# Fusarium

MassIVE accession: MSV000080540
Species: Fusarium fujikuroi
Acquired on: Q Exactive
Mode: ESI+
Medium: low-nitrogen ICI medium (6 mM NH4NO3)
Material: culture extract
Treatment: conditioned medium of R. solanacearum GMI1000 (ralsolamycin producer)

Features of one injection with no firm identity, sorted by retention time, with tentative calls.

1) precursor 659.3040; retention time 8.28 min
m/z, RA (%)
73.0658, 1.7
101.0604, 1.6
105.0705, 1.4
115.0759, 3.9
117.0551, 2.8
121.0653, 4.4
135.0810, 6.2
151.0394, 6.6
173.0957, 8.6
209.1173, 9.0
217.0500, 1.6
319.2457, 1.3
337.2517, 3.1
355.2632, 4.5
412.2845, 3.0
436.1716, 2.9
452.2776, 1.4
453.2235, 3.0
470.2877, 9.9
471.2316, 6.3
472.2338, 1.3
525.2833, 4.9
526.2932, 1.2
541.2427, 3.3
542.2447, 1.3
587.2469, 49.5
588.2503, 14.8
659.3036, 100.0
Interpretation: By mass alone: 117.0551 C5H9O3+, 115.0759 C6H11O2+. Formula: undetermined. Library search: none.

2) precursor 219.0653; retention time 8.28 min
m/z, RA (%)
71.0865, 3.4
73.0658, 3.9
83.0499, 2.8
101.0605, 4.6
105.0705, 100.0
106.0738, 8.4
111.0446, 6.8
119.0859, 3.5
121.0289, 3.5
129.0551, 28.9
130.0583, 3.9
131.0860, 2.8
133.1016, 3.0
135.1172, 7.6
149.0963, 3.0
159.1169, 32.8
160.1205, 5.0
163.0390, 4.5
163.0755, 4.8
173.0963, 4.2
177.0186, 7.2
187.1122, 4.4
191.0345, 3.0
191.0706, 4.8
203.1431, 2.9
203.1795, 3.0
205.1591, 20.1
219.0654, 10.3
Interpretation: Best ion formula, uncertain: C12H11O4+.

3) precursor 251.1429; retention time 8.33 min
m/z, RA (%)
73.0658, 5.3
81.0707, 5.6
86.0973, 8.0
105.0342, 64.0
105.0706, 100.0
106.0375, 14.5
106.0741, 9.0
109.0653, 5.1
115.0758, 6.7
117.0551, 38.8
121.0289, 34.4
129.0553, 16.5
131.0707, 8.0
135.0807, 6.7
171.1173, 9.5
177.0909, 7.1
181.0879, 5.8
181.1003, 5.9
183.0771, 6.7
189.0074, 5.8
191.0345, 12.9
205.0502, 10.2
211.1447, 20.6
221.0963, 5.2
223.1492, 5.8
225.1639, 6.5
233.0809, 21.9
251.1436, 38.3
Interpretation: By mass alone: 171.1173 C13H15+, 131.0707 C6H11O3+, 117.0551 C5H9O3+, 105.0706 C8H9+, 86.0973 C5H12N+. Formula: undetermined. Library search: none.

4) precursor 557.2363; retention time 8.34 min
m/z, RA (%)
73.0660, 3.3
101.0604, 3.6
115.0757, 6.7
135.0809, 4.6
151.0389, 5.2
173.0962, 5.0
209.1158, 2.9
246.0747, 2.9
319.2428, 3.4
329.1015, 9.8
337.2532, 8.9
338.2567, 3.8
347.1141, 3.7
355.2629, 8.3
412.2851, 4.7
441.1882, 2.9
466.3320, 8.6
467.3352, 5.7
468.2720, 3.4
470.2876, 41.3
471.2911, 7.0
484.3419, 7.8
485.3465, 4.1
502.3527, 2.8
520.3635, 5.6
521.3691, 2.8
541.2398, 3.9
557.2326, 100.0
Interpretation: By mass alone: 101.0604 C5H9O2+. Formula: undetermined. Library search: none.

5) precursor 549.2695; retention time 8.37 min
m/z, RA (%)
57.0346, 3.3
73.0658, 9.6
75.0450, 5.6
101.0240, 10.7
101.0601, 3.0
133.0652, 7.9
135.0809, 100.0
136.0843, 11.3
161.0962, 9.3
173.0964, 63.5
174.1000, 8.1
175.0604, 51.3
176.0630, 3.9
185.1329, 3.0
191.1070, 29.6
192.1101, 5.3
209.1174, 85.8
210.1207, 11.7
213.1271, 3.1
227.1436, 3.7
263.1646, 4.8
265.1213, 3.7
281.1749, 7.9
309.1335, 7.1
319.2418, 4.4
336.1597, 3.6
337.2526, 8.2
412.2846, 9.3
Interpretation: By mass alone: 101.0240 C4H5O3+, 75.0450 C3H7O2+, 73.0658 C4H9O+. Formula: undetermined. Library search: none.

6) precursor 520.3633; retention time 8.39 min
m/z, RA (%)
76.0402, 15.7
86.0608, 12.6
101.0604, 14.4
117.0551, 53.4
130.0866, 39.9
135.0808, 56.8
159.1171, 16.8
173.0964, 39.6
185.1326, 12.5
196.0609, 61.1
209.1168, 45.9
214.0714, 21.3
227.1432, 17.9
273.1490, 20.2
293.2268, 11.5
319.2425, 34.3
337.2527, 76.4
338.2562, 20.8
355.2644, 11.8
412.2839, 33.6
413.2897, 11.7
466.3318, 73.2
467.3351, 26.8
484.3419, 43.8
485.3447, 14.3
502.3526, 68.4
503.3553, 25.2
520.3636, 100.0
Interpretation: Mass differences fit 3 H2O to 466.3318. Best ion formula, uncertain: C30H50NO6+. A better scan would help confirm this.

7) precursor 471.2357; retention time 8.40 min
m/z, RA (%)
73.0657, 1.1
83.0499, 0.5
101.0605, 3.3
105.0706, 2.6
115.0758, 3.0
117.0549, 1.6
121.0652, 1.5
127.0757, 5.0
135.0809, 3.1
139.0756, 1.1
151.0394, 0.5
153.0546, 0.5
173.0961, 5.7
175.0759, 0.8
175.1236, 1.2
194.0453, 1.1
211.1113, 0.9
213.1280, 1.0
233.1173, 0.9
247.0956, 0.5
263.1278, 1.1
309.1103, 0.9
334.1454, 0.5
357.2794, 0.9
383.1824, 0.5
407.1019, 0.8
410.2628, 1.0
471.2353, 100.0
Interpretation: By mass alone: 117.0549 C5H9O3+, 115.0758 C6H11O2+, 105.0706 C8H9+, 101.0605 C5H9O2+, 73.0657 C4H9O+. Formula: undetermined. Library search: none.

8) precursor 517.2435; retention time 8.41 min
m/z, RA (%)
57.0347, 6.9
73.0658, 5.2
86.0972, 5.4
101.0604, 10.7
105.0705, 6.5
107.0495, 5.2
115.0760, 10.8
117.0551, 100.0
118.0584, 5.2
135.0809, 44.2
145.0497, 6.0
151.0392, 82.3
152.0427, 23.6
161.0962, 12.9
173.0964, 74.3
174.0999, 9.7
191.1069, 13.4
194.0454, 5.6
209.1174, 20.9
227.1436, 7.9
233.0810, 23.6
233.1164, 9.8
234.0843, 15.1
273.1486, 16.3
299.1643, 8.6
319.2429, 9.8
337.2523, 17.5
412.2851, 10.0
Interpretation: By mass alone: 117.0551 C5H9O3+, 115.0760 C6H11O2+, 105.0705 C8H9+, 101.0604 C5H9O2+, 86.0972 C5H12N+. Formula: undetermined. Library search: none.

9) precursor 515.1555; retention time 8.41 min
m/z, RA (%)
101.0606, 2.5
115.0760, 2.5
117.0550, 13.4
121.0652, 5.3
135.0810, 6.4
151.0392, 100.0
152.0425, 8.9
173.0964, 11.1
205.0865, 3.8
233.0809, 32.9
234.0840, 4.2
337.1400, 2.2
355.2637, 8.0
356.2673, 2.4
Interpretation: Best ion formula, uncertain: C26H27O11+.

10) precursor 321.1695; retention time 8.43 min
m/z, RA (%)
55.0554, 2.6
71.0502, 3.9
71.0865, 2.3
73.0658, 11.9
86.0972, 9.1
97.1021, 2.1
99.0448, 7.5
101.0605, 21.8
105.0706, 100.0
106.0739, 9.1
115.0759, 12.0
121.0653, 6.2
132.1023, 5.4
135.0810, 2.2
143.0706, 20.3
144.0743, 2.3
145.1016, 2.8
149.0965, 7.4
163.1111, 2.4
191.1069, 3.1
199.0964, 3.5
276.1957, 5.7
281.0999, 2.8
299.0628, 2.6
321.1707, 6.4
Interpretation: Best ion formula, uncertain: C18H25O5+.

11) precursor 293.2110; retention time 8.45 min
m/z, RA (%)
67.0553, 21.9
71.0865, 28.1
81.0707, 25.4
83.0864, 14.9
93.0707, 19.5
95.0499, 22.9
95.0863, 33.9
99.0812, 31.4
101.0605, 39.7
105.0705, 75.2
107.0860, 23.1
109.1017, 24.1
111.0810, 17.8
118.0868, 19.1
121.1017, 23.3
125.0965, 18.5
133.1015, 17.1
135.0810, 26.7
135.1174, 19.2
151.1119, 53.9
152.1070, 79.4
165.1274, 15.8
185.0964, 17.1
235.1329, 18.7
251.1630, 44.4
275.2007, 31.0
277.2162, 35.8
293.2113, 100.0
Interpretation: Mass differences fit H2O to 275.2007. Composition C18H29O3+; not identified further.

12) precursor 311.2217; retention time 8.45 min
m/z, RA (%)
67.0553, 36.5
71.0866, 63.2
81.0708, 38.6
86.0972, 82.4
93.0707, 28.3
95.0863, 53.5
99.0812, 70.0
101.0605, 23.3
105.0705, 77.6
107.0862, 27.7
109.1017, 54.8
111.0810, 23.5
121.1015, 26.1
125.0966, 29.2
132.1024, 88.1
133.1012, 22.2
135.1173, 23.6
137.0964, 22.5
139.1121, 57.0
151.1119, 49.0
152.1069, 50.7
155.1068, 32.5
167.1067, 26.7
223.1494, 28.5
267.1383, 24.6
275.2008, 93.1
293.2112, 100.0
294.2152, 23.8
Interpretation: Mass differences fit H2O to 293.2112, 2 H2O to 275.2008. By mass alone: 132.1024 C6H14NO2+, 105.0705 C8H9+, 99.0812 C6H11O+, 86.0972 C5H12N+, 71.0866 C5H11+. Formula: undetermined. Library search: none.

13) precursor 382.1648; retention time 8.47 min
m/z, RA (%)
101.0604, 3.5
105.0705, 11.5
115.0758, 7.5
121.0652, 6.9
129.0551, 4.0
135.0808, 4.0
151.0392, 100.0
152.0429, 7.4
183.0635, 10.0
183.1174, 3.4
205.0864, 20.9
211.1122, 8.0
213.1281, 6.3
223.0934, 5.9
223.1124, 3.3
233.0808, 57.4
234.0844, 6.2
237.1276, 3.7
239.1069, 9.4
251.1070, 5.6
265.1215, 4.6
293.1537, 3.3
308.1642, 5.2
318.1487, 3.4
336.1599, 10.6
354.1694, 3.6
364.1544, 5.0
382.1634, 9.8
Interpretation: Mass differences fit CH2O2 to 336.1599. Ion C22H24NO5+, likely [M+H]+ of C22H23NO5; structure open.

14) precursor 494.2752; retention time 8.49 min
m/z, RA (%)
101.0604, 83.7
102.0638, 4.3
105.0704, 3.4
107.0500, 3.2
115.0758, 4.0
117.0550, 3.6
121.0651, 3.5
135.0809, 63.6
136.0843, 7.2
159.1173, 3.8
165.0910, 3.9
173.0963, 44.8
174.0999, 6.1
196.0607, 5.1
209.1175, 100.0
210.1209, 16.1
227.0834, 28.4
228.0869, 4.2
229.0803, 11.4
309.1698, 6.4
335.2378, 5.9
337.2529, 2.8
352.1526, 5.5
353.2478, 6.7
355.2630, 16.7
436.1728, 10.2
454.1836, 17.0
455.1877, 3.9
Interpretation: Tentatively CC(=O)CC(O)COCC(O)COc1ccc(C(C)(C)c2ccc(OCC(O)CO)cc2)cc1 or a related isomer (C26H36O8, [M+NH4]+). Likely class: Benzene and substituted derivatives.

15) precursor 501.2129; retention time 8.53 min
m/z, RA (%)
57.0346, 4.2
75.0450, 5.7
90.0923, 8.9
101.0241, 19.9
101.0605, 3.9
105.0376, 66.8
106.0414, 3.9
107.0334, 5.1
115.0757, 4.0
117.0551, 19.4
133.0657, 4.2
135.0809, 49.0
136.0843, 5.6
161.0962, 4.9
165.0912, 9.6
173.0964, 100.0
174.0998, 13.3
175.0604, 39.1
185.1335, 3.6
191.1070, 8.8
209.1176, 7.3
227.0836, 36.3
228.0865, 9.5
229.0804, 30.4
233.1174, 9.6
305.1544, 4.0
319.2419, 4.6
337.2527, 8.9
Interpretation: By mass alone: 117.0551 C5H9O3+, 107.0334 C3H7O4+, 101.0241 C4H5O3+, 90.0923 C4H12NO+, 75.0450 C3H7O2+. Formula: undetermined. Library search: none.

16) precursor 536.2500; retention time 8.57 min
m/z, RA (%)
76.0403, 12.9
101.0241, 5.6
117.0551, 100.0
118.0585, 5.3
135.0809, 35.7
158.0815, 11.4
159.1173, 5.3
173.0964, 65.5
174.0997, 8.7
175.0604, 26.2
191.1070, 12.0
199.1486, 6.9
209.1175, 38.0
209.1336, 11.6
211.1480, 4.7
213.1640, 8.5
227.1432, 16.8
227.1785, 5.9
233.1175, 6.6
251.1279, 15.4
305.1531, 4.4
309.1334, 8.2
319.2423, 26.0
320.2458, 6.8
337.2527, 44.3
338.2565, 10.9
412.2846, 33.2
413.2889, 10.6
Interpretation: By mass alone: 159.1173 C12H15+, 117.0551 C5H9O3+, 101.0241 C4H5O3+, 76.0403 C2H6NO2+. Ranked ion formulas (unconfirmed): C27H38NO10+, score 0.60. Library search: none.

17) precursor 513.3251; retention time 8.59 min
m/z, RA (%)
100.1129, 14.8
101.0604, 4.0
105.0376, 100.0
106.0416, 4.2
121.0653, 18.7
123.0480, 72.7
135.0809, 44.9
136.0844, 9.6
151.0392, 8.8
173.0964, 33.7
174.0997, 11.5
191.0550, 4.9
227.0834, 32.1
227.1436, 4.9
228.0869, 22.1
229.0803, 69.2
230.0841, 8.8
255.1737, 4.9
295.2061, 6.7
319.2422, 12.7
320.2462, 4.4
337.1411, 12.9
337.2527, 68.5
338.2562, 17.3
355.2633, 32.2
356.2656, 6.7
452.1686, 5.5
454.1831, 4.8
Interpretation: By mass alone: 100.1129 C6H14N+. Formula: undetermined. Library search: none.

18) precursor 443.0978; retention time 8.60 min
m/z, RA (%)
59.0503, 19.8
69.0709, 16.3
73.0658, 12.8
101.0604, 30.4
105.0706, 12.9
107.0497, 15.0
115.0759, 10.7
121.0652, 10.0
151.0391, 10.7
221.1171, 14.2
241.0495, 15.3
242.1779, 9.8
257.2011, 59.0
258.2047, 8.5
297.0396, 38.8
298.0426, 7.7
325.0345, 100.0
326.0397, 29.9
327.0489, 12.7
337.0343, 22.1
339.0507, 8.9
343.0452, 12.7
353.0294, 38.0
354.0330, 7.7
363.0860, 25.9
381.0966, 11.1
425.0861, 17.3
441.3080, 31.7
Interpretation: Mass differences fit C6H10O4 to 297.0396. By mass alone: 107.0497 C7H7O+, 105.0706 C8H9+, 101.0604 C5H9O2+, 73.0658 C4H9O+, 69.0709 C5H9+. Formula: undetermined. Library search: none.

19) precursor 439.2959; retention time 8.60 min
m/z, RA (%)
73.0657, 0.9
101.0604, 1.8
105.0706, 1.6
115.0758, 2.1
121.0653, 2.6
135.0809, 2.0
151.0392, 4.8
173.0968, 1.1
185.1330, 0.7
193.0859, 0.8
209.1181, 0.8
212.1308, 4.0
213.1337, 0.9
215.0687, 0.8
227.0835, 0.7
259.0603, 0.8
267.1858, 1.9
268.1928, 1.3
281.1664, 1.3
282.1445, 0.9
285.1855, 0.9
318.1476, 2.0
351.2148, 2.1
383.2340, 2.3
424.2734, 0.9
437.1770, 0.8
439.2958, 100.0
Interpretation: Mass differences fit C4H8 to 383.2340. By mass alone: 115.0758 C6H11O2+, 105.0706 C8H9+, 101.0604 C5H9O2+, 73.0657 C4H9O+. Ranked ion formulas (unconfirmed): C27H39N2O3+, score 0.23. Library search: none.
